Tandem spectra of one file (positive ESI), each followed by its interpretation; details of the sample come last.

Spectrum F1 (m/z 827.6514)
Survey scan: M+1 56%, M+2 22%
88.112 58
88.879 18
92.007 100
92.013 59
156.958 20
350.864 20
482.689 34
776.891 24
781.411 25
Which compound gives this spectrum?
Ion formula C50H92KO6+; adduct and structure open. This ion alone may not settle the call. Much of the strong signal is not assigned to this ion. It comes off at 24.5 min. Energy setting: 30.

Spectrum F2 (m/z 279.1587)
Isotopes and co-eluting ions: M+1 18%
57.070 4 C4H9+
71.085 5 C5H11+
149.023 100 C8H5O3+
Annotation?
[M+H]+ of C16H22O4; best candidate, uncertain: MEHP, CCCCC(CC)COC(=O)c1ccccc1C(=O)O. It comes off at 24.6 min. Energy setting: 30.
Structure candidates for C16H22O4 [M+H]+, most likely first: MEHP, CCCCC(CC)COC(=O)c1ccccc1C(=O)O, p=0.66 | Octyl hydrogen phthalate, CCCCCCCCOC(=O)c1ccccc1C(=O)O, p=0.04 | other, p=0.30

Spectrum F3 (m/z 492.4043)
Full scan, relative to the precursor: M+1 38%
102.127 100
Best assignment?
Tentative composition C30H54NO4+. It comes off at 24.6 min. Energy setting: 30.

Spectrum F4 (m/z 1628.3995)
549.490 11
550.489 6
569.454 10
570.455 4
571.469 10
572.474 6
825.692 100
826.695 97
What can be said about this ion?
Ion formula C102H188NaO12+; adduct and structure open. This ion alone may not settle the call. Much of the strong signal is not assigned to this ion. It comes off at 24.6 min. Energy setting: 30.

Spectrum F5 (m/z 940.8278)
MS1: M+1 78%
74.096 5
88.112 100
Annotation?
Tentative composition C60H110NO6+. This scan alone may not settle the call. It comes off at 24.6 min. Energy setting: 30.

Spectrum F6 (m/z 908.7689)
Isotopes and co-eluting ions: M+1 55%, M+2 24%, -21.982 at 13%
67.054 34 C5H7+
69.070 33 C5H9+
71.085 28 C5H11+
79.054 22 C6H7+
81.070 63 C6H9+
83.085 43 C6H11+
85.101 18 C6H13+
91.054 26 C7H7+
93.070 30 C7H9+
95.085 64 C7H11+
97.101 34 C7H13+
102.127 13
105.070 13 C8H9+
107.085 14 C8H11+
109.101 40 C8H13+
111.117 13 C8H15+
117.070 15 C9H9+
119.085 16 C9H11+
121.101 33 C9H13+
123.117 21 C9H15+
131.085 24 C10H11+
133.101 13 C10H13+
135.116 22 C10H15+
137.132 13 C10H17+
143.085 13 C11H11+
145.100 16 C11H13+
149.132 16 C11H17+
157.101 10 C12H13+
159.116 10 C12H15+
171.117 11 C13H15+
237.221 11 C16H29O+
293.226 11 C22H29+
327.288 10 C20H39O3+
563.499 100
621.490 21
637.517 20 C42H69O4+
Best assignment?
Ion formula C58H102NO6+; adduct and structure open. It comes off at 24.6 min. Energy setting: 30.

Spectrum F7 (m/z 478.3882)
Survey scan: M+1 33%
88.112 100 C5H14N+
Which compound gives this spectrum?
Tentative composition C29H52NO4+. Class: Steroids and steroid derivatives. It comes off at 24.6 min. Energy setting: 30.

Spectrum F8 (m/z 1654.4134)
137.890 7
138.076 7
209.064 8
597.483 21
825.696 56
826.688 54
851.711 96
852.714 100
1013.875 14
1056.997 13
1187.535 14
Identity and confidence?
Tentative composition C106H189O12+. This ion alone may not settle the call. Much of the strong signal is not assigned to this ion. It comes off at 24.7 min. Energy setting: 30.

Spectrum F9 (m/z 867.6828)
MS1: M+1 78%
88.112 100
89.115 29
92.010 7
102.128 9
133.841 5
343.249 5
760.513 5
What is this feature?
Tentative composition C53H96KO6+. This ion alone may not settle the call. Much of the strong signal is not assigned to this ion. It comes off at 24.7 min. Energy setting: 30.

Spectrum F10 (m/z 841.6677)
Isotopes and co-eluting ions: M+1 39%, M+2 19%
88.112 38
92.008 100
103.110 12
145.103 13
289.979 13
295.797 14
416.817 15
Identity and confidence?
Ion formula C51H94KO6+; adduct and structure open. This ion alone may not settle the call. Much of the strong signal is not assigned to this ion. It comes off at 24.7 min. Energy setting: 30.

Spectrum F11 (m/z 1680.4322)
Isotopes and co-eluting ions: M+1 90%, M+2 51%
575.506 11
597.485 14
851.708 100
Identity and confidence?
Tentative composition C106H192NaO12+. This ion alone may not settle the call. Much of the strong signal is not assigned to this ion. It comes off at 24.7 min. Energy setting: 30.

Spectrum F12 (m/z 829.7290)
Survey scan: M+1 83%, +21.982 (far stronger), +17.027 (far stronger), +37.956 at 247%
67.054 58 C5H7+
69.070 83 C5H9+
71.086 22 C5H11+
81.070 100 C6H9+
83.085 56 C6H11+
92.009 38
95.085 96 C7H11+
97.101 69 C7H13+
107.085 27 C8H11+
109.101 47 C8H13+
111.117 17 C8H15+
121.101 60 C9H13+
121.139 16
123.117 30 C9H15+
135.117 47 C10H15+
149.133 19 C11H17+
219.210 19 C16H27+
302.977 17
311.258 25 C19H35O3+
547.469 47
575.497 75
Best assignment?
Likely formula C53H96O6 ([M+H]+, ion C53H97O6+). It comes off at 24.7 min. Energy setting: 30.

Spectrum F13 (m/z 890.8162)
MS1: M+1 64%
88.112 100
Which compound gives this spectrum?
Tentative composition C56H108NO6+. This scan alone may not settle the call. It comes off at 24.7 min. Energy setting: 30.

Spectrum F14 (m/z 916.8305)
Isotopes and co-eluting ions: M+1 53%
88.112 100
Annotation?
Tentative composition C58H110NO6+. This scan alone may not settle the call. It comes off at 24.8 min. Energy setting: 30.

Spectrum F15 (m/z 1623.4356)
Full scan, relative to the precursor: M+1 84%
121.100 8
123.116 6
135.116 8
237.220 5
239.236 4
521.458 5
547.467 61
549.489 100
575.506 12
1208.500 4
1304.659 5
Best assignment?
Tentative composition C102H192NO12+. This ion alone may not settle the call. Much of the strong signal is not assigned to this ion. It comes off at 24.8 min. Energy setting: 30.

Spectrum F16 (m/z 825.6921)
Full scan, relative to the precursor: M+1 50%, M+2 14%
60.011 2
67.054 11 C5H7+
69.070 12 C5H9+
71.086 8 C5H11+
74.096 2
81.070 19 C6H9+
83.085 13 C6H11+
85.101 7 C6H13+
92.011 9
93.070 5 C7H9+
95.085 21 C7H11+
96.089 3
97.101 13 C7H13+
107.086 4 C8H11+
109.101 11 C8H13+
111.117 7 C8H15+
121.102 10 C9H13+
123.117 6 C9H15+
135.117 11 C10H15+
137.133 6 C10H17+
146.071 2
237.222 4 C16H29O+
239.234 2
311.052 2
484.374 3
488.745 3
547.474 16
549.487 32 C35H65O4+
550.483 3
552.497 5
553.502 4
569.452 22 C35H62NaO4+
571.469 34
604.629 3
747.683 3
825.693 100 C51H94NaO6+ precursor
What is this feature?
Tentative composition C51H94NaO6+. It comes off at 24.8 min. Energy setting: 30.

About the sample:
Species: Mus musculus
Instrument: Thermo Q Exactive Orbitrap
Sample: treatment: branched-chain fatty acid mix (iso-FA 16:0, iso-FA 17:0, anteiso-FA 17:0); time: 96 h; dose: 100 uM; material: differentiated adipocytes (cultured cells); strain: 3T3-L1; genotype: wild type
Project: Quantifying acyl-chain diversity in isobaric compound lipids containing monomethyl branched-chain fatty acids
